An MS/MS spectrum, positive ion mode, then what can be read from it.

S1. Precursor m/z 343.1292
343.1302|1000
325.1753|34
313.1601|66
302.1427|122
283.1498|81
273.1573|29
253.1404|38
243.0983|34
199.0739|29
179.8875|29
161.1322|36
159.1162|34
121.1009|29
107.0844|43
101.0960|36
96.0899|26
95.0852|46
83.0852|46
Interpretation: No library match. No formula scored well. Small ions: 107.0844 C8H11+, 95.0852 C7H11+, 83.0852 C6H11+. Eluted at 11.5 min.

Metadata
Source given for the study: environmental samples
Mass spectrometer: Q Exactive
Study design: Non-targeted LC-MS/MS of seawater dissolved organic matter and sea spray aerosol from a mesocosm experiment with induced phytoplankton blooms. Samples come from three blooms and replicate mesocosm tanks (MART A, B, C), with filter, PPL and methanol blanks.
Setting: BEAST 2018 mesocosm experiment
Material: sea spray aerosol
Bloom: 2
Time: time point A
Study: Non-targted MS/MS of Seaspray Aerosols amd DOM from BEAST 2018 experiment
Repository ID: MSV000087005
